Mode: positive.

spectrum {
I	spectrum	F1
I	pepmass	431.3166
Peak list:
99.046  0.043,
107.086  0.257 = C8H11+,
119.086  1.000 = C9H11+,
120.090  0.109,
129.052  0.051,
133.067  0.044,
133.100  0.048,
135.080  0.583 = C9H11O+,
136.086  0.033,
147.067  0.059,
161.098  0.045,
177.092  0.047 = C11H13O2+,
337.249  0.038,
355.266  0.073 = C24H35O2+ loss of C3H8O2,
429.226  0.032
}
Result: Ion C27H43O4+, likely [M+H]+ of C27H42O4; structure open. Elutes at 5.9 min.

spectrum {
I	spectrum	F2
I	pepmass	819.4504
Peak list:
269.073  0.025,
343.062  0.021 = C21H11O5+,
355.262  0.047 = C22H36NaO2+,
356.268  0.050 = C22H37NaO2+•,
361.075  0.169 = C12H18NaO11+,
363.077  0.019,
373.275  0.060 = C24H37O3+,
374.280  0.020,
431.282  0.025 = C26H39O5+,
819.451  1.000 = C42H68NaO14+ precursor
}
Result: Tentatively Soyasaponin III, CC1(C)CC(O)C2(C)CCC3(C)C(=CCC4C5(C)CCC(OC6OC(C(=O)O)C(O)C(O)C6OC6OC(CO)C(O)C(O)C6O)C(C)(CO)C5CCC43C)C2C1 or a related isomer (C42H68O14, [M+Na]+). Elutes at 5.5 min.
Chance of each structure for C42H68O14 [M+Na]+: Soyasaponin III, CC1(C)CC(O)C2(C)CCC3(C)C(=CCC4C5(C)CCC(OC6OC(C(=O)O)C(O)C(O)C6OC6OC(CO)C(O)C(O)C6O)C(C)(CO)C5CCC43C)C2C1 (0.53); CC1(C)CC2C3=CCC4C5(C)CCC(OC6OC(C(=O)O)C(O)C(O)C6OC6OC(CO)C(O)C(O)C6O)C(C)(CO)C5CCC4(C)C3(C)CCC2(C)CC1O (0.04); CC1(C)CCC2(C(=O)O)CCC3(C)C(CCC4C5(C)CCCC(C)(OC6OC(C(=O)O)C(O)C(O)C6OC6OC(CO)C(O)C(O)C6O)C5CCC43C)C2(C)C1 (0.04); other (0.39)

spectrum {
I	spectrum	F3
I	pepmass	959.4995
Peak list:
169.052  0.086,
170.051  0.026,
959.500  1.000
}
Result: Ion formula probably C49H76NaO17+. This scan alone may not settle the call. Elutes at 6.7 min.

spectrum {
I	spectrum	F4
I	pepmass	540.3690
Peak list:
104.108  0.133 = C5H14NO+,
120.081  0.562 = C8H10N+ phenylalanine immonium,
121.104  0.084,
133.100  0.079,
135.118  0.083 = C10H15+,
146.980  0.144,
166.086  1.000 = C9H12NO2+,
167.090  0.099,
184.075  0.167 = C12H10NO+,
185.132  0.103 = C14H17+,
187.147  0.078,
211.148  0.073 = C16H19+,
215.180  0.203 = C16H23+,
229.157  0.085,
229.195  0.096 = C17H25+,
248.128  0.132,
297.225  0.086,
321.258  0.417 = C24H33+,
322.257  0.076,
339.266  0.610,
340.273  0.231,
342.202  0.075,
483.249  0.321,
484.248  0.088,
496.357  0.070,
504.348  0.535 = C33H46NO3+ loss of 2 H2O,
505.349  0.265,
506.353  0.078
}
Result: [M+H]+ of C33H49NO5, probably Phe-DCA, CC(CCC(=O)NC(Cc1ccccc1)C(=O)O)C1CCC2C3CCC4CC(O)CCC4(C)C3CC(O)C12C. Class: Steroids and steroid derivatives. Elutes at 6.4 min.
Chance of each structure for C33H49NO5 [M+H]+: Phe-DCA, CC(CCC(=O)NC(Cc1ccccc1)C(=O)O)C1CCC2C3CCC4CC(O)CCC4(C)C3CC(O)C12C (0.70); Phenylalanine conjugated chenodeoxycholic acid, CC(CCC(=O)NC(Cc1ccccc1)C(=O)O)C1CCC2C3C(O)CC4CC(O)CCC4(C)C3CCC12C (0.04); other (0.26)

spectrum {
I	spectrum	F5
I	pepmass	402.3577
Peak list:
283.263  1.000 = C18H35O2+,
284.269  0.200,
285.272  0.032,
311.294  0.044,
312.304  0.032,
402.355  0.126 = C23H48NO4+ precursor
}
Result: Likely 2-hexadecanoyloxyethyl-bis(2-hydroxyethyl)-methylazanium, CCCCCCCCCCCCCCCC(=O)OCC[N+](C)(CCO)CCO or a close isomer (C23H48NO4, [M]+). Elutes at 6.8 min.
Chance of each structure: 2-hexadecanoyloxyethyl-bis(2-hydroxyethyl)-methylazanium, CCCCCCCCCCCCCCCC(=O)OCC[N+](C)(CCO)CCO as [M]+ (0.70); 2-[2-[2-(methylamino)ethoxy]ethoxy]ethyl hexadecanoate, CCCCCCCCCCCCCCCC(=O)OCCOCCOCCNC as [M+H]+ (0.03); other (0.27)

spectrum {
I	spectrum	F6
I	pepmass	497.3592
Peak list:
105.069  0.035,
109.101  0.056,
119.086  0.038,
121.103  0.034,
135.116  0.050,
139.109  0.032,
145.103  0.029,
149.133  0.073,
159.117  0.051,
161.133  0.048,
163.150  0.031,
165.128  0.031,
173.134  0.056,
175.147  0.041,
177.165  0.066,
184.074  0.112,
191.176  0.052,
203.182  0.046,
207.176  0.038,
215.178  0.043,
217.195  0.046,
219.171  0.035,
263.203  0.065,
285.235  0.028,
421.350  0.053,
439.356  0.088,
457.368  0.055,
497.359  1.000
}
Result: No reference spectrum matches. Tentative formulas, best first: C30H50NaO4+, score 0.11. Fragments with one fitting formula: 173.134 C13H17+, 165.128 C11H17O+, 161.133 C12H17+, 159.117 C12H15+, 149.133 C11H17+, 119.086 C9H11+, 109.101 C8H13+. Elutes at 6.5 min.

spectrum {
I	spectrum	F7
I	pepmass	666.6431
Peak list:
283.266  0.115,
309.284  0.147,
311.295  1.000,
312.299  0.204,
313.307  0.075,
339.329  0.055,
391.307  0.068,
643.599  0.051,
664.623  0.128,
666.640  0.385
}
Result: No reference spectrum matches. Tentative formulas, best first: C42H84NO4+, score 0.32. Elutes at 9.0 min.

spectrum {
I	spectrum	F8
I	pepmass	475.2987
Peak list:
184.893  0.040,
251.047  0.877 = C12H12O4P+,
252.051  0.163,
269.058  0.041,
307.110  1.000 = C16H20O4P+,
308.115  0.167,
309.119  0.034,
325.126  0.024,
363.171  0.765,
364.173  0.165,
365.179  0.031,
381.183  0.026,
419.234  0.073,
420.239  0.032,
473.349  0.037
}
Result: Ion formula probably C28H44O4P+. This spectrum alone may not be enough to confirm it. Elutes at 8.5 min.
Chance of each structure for C28H43O4P [M+H]+: bis(2,4-ditert-butylphenyl) hydrogen phosphate, CC(C)(C)c1ccc(OP(=O)(O)Oc2ccc(C(C)(C)C)cc2C(C)(C)C)c(C(C)(C)C)c1 (0.22); bis(3,5-ditert-butyl-4-hydroxyphenyl)phosphinic acid, CC(C)(C)c1cc(P(=O)(O)c2cc(C(C)(C)C)c(O)c(C(C)(C)C)c2)cc(C(C)(C)C)c1O (0.04); CC(C)(C)c1cc(-c2cc(C(C)(C)C)cc(C(C)(C)C)c2OP(O)O)c(O)c(C(C)(C)C)c1 (0.03); bis(3,5-ditert-butylphenyl) hydrogen phosphate, CC(C)(C)c1cc(OP(=O)(O)Oc2cc(C(C)(C)C)cc(C(C)(C)C)c2)cc(C(C)(C)C)c1 (0.03); other (0.68)

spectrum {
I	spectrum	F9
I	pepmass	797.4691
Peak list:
109.102  0.094 = C8H13+,
141.019  0.468 = C6H5O4+,
145.051  0.107 = C6H9O4+,
149.131  0.091,
159.030  0.128 = C6H7O5+,
161.133  0.113 = C12H17+,
163.061  0.305 = C6H11O5+,
163.149  0.103 = C12H19+,
177.040  0.112 = C6H9O6+,
177.165  0.085 = C13H21+,
193.160  0.093 = C13H21O+,
201.165  0.086 = C15H21+,
203.180  0.358 = C15H23+,
207.174  0.104,
215.180  0.125 = C16H23+,
217.195  0.280 = C16H25+,
219.175  0.130 = C15H23O+,
221.190  0.153 = C15H25O+,
229.197  0.119 = C17H25+,
233.189  0.103,
383.331  0.098 = C27H43O+,
405.352  0.165 = C30H45+,
406.356  0.080,
423.363  1.000 = C30H47O+,
424.364  0.307,
441.372  0.827 = C30H49O2+,
442.377  0.261,
599.392  0.169
}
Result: Tentatively Soyasaponin III, CC1(C)CC(O)C2(C)CCC3(C)C(=CCC4C5(C)CCC(OC6OC(C(=O)O)C(O)C(O)C6OC6OC(CO)C(O)C(O)C6O)C(C)(CO)C5CCC43C)C2C1 or a related isomer (C42H68O14, [M+H]+). Class: Prenol lipids. Elutes at 5.5 min.
Chance of each structure for C42H68O14 [M+H]+: Soyasaponin III, CC1(C)CC(O)C2(C)CCC3(C)C(=CCC4C5(C)CCC(OC6OC(C(=O)O)C(O)C(O)C6OC6OC(CO)C(O)C(O)C6O)C(C)(CO)C5CCC43C)C2C1 (0.69); CC1(C)CC2C3=CCC4C5(C)CCC(OC6OC(C(=O)O)C(O)C(O)C6OC6OC(CO)C(O)C(O)C6O)C(C)(CO)C5CCC4(C)C3(C)CCC2(C)CC1O (0.07); other (0.24)

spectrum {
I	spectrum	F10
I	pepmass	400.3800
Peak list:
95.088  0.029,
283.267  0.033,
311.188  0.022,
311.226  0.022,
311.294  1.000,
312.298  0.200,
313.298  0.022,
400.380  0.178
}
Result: Composition C24H50NO3+; not identified further. This scan alone may not settle the call. Elutes at 7.7 min.

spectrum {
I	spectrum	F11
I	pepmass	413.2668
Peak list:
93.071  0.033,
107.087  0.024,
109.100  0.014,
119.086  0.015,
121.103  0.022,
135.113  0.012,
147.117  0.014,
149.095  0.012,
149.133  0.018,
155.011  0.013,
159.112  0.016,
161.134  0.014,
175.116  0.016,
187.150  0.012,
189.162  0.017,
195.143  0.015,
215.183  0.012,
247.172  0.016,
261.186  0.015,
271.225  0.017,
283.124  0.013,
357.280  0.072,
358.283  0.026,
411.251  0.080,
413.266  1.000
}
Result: Composition C24H38NaO4+; not identified further. Elutes at 5.6 min.

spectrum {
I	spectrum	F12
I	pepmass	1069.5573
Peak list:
85.030  0.028,
127.040  0.067,
129.054  0.031,
141.019  0.060 = C6H5O4+,
145.050  0.289 = C6H9O4+,
147.065  0.062 = C6H11O4+,
159.029  0.037,
163.061  0.031,
177.163  0.051,
189.165  0.033,
201.164  0.040 = C15H21+,
203.179  0.049 = C15H23+,
205.195  0.030,
217.196  0.089 = C16H25+,
287.079  0.030,
365.321  0.044 = C27H41+,
405.353  0.226 = C30H45+,
406.355  0.066,
423.362  1.000 = C30H47O+,
424.366  0.294,
425.372  0.061,
441.372  0.054 = C30H49O2+,
567.405  0.135,
568.407  0.045,
581.383  0.076,
582.390  0.040,
599.393  0.078 = C36H55O7+,
600.400  0.033
}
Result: Likely Soyasaponin bg, CC1=C(O)C(=O)CC(OC2CC(C)(C)CC3C4=CCC5C6(C)CCC(OC7OC(C(=O)O)C(O)C(O)C7OC7OC(CO)C(O)C(O)C7OC7OC(C)C(O)C(O)C7O)C(C)(CO)C6CCC5(C)C4(C)CCC23C)O1 or a close isomer (C54H84O21, [M+H]+). Elutes at 5.7 min.
Chance of each structure for C54H84O21 [M+H]+: Soyasaponin bg, CC1=C(O)C(=O)CC(OC2CC(C)(C)CC3C4=CCC5C6(C)CCC(OC7OC(C(=O)O)C(O)C(O)C7OC7OC(CO)C(O)C(O)C7OC7OC(C)C(O)C(O)C7O)C(C)(CO)C6CCC5(C)C4(C)CCC23C)O1 (0.72); other (0.28)

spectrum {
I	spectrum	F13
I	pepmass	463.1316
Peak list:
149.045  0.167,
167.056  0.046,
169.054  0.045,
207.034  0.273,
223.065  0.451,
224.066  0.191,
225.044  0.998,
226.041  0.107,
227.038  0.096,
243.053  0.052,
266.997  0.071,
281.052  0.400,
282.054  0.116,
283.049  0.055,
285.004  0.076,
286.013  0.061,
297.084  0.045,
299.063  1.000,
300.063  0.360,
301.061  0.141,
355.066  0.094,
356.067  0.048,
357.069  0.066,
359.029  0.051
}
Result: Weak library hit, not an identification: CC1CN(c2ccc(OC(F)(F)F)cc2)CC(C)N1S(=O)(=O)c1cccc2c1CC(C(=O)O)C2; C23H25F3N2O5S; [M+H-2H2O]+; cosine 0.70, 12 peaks. No confident formula. Elutes at 7.9 min.

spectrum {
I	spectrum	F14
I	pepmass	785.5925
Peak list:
161.133  0.032,
189.165  0.035,
195.137  0.023,
201.169  0.021,
215.181  0.039,
229.197  0.025,
243.211  0.028,
275.199  0.022,
321.262  0.022,
337.251  0.023,
339.271  0.109,
340.273  0.020,
355.263  0.090 = C24H35O2+,
357.279  1.000 = C24H37O2+,
358.282  0.287,
359.286  0.051,
373.272  0.024,
375.295  0.038,
376.299  0.025
}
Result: Composition C48H81O8+; not identified further. This scan alone may not settle the call. Elutes at 6.2 min.

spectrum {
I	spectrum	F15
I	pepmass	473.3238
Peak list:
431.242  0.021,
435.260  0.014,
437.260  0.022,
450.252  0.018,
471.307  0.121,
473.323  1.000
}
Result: Ion formula probably C27H46NaO5+. Elutes at 6.2 min.

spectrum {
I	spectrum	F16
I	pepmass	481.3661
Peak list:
107.085  0.168 = C8H11+,
109.102  0.119 = C8H13+,
121.102  0.134 = C9H13+,
135.118  0.253,
147.118  0.139 = C11H15+,
149.133  0.186 = C11H17+,
159.118  0.139 = C12H15+,
161.134  0.196 = C12H17+,
163.149  0.300 = C12H19+,
165.091  0.149 = C10H13O2+,
175.150  0.226,
177.164  0.190 = C13H21+,
187.150  0.175 = C14H19+,
189.164  0.236 = C14H21+,
191.181  0.167,
201.163  0.166 = C15H21+,
203.179  0.253,
215.182  0.150,
217.196  0.174 = C16H25+,
219.172  0.154 = C13H24NaO+,
221.189  0.197,
229.198  0.250,
233.191  0.120 = C16H25O+,
247.205  0.168 = C15H28NaO+,
423.362  0.447,
424.366  0.130,
441.373  0.310,
481.366  1.000 = C30H50NaO3+ precursor
}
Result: Ion C30H50NaO3+, likely [M+Na]+ of C30H50O3; structure open. Elutes at 7.4 min.

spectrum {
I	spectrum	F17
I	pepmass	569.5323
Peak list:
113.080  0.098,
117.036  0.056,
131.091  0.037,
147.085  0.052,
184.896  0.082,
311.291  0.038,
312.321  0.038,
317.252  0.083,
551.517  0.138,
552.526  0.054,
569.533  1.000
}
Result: Likely inorganic or metal-containing ion. This scan alone may not settle the call. Elutes at 8.5 min.

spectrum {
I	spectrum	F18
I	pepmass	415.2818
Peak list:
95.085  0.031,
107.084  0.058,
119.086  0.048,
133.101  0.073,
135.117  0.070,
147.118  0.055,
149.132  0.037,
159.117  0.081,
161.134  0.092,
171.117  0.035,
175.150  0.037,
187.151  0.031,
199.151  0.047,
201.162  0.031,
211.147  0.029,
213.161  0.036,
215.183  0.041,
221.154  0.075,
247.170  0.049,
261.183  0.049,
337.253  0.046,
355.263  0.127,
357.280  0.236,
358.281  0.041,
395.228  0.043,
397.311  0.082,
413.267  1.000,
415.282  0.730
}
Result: Composition C24H40NaO4+; not identified further. Possibly formed in the source. Elutes at 6.2 min.

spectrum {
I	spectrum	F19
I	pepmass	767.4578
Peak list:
95.088  0.091,
111.080  0.096 = C7H11O+,
141.019  0.553 = C6H5O4+,
149.132  0.112 = C11H17+,
159.029  0.125 = C6H7O5+,
163.149  0.117 = C12H19+,
177.038  0.111,
189.167  0.100,
191.180  0.134 = C14H23+,
193.159  0.117 = C13H21O+,
203.179  0.146,
205.158  0.108,
207.176  0.149,
215.180  0.170 = C16H23+,
217.194  0.221,
221.190  0.220 = C15H25O+,
229.197  0.093 = C17H25+,
233.189  0.116,
247.207  0.145 = C17H27O+,
257.224  0.096,
383.331  0.094 = C27H43O+,
405.352  0.168 = C30H45+,
411.368  0.105,
423.364  1.000 = C30H47O+,
424.366  0.452,
441.373  0.941 = C30H49O2+,
442.377  0.348,
599.399  0.177 = C36H55O7+
}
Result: Likely Soyasaponin IV, CC1(C)CC(O)C2(C)CCC3(C)C(=CCC4C5(C)CCC(OC6OC(C(=O)O)C(O)C(O)C6OC6OCC(O)C(O)C6O)C(C)(CO)C5CCC43C)C2C1 or a close isomer (C41H66O13, [M+H]+). Elutes at 5.6 min.
Chance of each structure for C41H66O13 [M+H]+: Soyasaponin IV, CC1(C)CC(O)C2(C)CCC3(C)C(=CCC4C5(C)CCC(OC6OC(C(=O)O)C(O)C(O)C6OC6OCC(O)C(O)C6O)C(C)(CO)C5CCC43C)C2C1 (0.31); CC1(C)CC(O)C2(C)CCC3(C)C(=CCC4C5(C)CCC(OC6OC(C(=O)O)C(O)C(O)C6OC6OC(CO)C(O)C6O)C(C)(CO)C5CCC43C)C2C1 (0.05); other (0.64)

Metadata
Sample origin: Acinonyx jubatus
MS platform: maXis
Method: C18 UHPLC, maXis Q-TOF, positive mode
Material: feces
Extract: 50% methanol
Treatment: beef-only diet
Title: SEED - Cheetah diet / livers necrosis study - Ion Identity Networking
Tags: cheetah, liver, diet, food, fecal
